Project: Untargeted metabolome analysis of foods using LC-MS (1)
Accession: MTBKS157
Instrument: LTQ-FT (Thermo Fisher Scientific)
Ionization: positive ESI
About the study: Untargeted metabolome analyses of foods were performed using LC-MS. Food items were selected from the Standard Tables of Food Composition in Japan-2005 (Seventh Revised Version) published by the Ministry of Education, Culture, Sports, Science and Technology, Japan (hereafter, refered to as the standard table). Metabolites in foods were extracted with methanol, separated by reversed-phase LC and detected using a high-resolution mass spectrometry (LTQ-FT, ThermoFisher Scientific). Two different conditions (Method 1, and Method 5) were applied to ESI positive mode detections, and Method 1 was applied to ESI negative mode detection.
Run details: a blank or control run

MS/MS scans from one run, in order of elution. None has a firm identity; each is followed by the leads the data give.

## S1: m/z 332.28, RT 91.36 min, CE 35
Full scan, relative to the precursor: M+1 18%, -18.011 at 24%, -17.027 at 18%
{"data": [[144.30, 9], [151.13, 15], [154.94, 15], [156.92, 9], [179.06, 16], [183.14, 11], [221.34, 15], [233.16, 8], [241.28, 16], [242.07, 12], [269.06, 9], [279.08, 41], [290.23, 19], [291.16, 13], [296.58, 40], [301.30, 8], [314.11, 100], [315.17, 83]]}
Tentative composition C18H38NO4+. This spectrum alone may not be enough to confirm it.

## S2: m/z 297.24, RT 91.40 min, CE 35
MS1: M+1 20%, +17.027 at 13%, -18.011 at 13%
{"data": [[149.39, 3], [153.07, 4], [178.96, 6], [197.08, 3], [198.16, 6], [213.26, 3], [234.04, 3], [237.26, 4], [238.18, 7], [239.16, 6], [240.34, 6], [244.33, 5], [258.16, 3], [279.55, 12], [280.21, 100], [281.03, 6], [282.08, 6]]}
Ion formula C18H33O3+; adduct and structure open. A better scan would help confirm this.

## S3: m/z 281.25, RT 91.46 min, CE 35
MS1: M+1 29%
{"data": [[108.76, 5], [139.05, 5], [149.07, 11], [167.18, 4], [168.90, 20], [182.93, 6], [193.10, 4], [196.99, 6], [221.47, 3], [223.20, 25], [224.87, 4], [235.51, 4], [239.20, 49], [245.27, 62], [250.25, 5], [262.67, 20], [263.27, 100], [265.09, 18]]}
Tentative composition C18H33O2+. This spectrum alone may not be enough to confirm it.

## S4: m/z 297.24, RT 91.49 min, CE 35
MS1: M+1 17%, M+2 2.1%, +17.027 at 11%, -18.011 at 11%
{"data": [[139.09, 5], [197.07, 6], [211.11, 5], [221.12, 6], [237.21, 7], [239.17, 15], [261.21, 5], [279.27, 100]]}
Ion formula C18H33O3+; adduct and structure open. A better scan would help confirm this.

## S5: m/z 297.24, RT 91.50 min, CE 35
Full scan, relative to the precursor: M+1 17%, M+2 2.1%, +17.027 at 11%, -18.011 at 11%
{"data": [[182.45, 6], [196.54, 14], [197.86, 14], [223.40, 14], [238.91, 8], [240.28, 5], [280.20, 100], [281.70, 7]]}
Ion formula C18H33O3+; adduct and structure open. A better scan would help confirm this.

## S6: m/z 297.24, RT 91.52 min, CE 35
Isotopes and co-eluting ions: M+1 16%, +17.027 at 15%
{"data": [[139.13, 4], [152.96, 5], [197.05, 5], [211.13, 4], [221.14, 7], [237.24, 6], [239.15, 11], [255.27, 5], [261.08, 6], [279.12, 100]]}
Ion formula C18H33O3+; adduct and structure open. A better scan would help confirm this.

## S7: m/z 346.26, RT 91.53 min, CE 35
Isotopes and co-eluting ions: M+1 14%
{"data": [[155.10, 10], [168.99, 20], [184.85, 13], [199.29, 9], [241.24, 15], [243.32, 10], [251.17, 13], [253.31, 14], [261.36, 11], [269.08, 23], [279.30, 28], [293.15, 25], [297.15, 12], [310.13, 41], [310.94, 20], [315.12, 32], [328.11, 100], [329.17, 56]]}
Tentative composition C18H36NO5+. This spectrum alone may not be enough to confirm it.

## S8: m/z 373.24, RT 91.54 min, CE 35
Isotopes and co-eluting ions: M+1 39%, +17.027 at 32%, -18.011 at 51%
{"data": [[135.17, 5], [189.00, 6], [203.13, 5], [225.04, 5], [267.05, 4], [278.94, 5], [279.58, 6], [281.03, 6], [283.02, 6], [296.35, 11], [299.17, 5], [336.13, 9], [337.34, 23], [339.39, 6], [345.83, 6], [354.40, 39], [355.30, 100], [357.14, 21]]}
Tentative composition C23H33O4+. This spectrum alone may not be enough to confirm it.

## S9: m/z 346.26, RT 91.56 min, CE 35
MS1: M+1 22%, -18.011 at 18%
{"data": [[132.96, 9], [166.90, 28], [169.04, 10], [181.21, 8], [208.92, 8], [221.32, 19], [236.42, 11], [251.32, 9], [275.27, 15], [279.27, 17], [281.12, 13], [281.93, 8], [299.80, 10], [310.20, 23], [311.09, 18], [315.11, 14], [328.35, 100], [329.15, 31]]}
Tentative composition C18H36NO5+. This spectrum alone may not be enough to confirm it.

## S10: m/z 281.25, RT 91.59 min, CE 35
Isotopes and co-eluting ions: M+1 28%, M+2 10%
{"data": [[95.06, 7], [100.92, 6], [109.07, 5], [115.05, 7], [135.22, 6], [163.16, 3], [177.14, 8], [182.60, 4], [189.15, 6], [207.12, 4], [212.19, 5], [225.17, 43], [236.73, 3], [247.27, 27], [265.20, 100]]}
Tentative composition C18H33O2+. This spectrum alone may not be enough to confirm it.

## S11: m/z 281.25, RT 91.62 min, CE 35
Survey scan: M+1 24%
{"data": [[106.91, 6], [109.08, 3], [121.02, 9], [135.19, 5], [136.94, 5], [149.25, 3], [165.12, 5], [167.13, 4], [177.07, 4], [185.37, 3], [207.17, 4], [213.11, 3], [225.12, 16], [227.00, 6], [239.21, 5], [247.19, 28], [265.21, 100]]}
Tentative composition C18H33O2+. This spectrum alone may not be enough to confirm it.

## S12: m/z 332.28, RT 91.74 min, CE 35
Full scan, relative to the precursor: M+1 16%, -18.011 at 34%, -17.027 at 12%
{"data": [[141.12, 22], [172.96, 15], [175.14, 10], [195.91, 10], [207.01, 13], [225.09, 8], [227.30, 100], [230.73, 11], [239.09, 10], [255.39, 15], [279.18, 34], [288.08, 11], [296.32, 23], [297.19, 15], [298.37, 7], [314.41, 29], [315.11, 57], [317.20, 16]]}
Tentative composition C18H38NO4+. This spectrum alone may not be enough to confirm it.

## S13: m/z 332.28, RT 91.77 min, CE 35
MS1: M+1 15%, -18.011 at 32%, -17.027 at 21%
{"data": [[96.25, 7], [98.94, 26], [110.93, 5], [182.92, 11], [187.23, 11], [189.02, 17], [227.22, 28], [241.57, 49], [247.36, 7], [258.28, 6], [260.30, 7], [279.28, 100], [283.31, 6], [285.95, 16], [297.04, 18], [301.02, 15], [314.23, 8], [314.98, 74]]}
Tentative composition C18H38NO4+. This spectrum alone may not be enough to confirm it.

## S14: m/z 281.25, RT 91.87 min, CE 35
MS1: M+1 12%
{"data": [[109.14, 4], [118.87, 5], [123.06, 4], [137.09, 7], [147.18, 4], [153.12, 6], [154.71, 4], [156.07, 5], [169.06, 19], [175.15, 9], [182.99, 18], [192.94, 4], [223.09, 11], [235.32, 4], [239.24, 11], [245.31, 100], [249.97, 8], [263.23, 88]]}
Tentative composition C18H33O2+. This spectrum alone may not be enough to confirm it.

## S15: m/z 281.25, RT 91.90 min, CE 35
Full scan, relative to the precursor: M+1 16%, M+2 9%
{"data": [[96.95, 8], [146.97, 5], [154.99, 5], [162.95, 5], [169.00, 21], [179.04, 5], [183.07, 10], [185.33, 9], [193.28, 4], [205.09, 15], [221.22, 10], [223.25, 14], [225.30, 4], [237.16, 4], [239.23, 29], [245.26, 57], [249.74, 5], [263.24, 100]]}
Tentative composition C18H33O2+. This spectrum alone may not be enough to confirm it.

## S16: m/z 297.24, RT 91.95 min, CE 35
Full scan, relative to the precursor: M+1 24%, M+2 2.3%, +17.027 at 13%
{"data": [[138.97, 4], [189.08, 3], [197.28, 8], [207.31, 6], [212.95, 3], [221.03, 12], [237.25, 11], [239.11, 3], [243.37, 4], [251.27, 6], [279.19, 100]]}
Tentative composition C18H33O3+. This spectrum alone may not be enough to confirm it.

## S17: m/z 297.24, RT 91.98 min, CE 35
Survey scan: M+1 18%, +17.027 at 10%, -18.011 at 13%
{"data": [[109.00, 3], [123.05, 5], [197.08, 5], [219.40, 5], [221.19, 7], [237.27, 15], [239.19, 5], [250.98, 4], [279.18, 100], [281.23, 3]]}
Tentative composition C18H33O3+. A better scan would help confirm this.

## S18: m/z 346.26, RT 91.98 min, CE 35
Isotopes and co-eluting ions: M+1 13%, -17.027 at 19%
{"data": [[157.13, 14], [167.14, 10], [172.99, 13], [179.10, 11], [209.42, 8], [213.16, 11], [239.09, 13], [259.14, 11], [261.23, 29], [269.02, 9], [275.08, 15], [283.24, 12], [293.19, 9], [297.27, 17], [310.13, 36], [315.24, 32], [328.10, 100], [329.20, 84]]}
Tentative composition C18H36NO5+. This spectrum alone may not be enough to confirm it.

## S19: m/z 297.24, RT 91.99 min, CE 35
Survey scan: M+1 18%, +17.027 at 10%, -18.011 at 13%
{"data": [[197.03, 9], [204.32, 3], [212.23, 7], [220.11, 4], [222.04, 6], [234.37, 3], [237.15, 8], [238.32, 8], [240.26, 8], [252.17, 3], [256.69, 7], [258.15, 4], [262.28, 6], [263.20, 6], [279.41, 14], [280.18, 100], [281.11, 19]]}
Tentative composition C18H33O3+. A better scan would help confirm this.

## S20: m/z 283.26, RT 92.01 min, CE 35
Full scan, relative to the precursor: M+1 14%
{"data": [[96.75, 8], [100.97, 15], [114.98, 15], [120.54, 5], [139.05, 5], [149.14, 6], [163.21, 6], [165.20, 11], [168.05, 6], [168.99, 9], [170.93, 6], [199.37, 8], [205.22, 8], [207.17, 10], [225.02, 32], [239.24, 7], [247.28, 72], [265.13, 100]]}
Tentative composition C18H35O2+. A better scan would help confirm this.

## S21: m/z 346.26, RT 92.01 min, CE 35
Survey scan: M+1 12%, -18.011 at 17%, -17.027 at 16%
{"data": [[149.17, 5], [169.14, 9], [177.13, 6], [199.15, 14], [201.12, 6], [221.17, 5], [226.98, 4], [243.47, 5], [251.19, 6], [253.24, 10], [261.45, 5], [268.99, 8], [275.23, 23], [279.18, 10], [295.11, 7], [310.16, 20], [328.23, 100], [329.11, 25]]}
Tentative composition C18H36NO5+. This spectrum alone may not be enough to confirm it.

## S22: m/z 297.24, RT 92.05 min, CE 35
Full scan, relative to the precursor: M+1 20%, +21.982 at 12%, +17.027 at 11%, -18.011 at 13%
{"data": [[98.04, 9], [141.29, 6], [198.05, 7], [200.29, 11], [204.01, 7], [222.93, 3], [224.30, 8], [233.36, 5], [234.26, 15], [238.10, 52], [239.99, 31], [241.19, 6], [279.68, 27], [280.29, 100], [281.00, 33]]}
Tentative composition C18H33O3+. A better scan would help confirm this.

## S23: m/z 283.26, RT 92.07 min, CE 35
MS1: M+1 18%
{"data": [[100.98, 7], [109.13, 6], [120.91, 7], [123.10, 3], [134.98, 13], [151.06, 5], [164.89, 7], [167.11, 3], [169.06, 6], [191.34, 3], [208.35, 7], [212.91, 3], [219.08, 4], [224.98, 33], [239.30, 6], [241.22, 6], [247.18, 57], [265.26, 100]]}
Tentative composition C18H35O2+. A better scan would help confirm this.

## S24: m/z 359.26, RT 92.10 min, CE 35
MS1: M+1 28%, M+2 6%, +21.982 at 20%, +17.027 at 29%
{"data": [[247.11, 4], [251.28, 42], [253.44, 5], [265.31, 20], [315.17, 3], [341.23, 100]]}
Tentative composition C23H35O3+. This spectrum alone may not be enough to confirm it.

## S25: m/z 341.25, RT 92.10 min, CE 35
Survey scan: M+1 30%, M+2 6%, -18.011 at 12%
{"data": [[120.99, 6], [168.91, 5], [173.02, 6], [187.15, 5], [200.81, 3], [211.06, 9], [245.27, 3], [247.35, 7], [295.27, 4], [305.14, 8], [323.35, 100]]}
Tentative composition C23H33O2+. This spectrum alone may not be enough to confirm it.
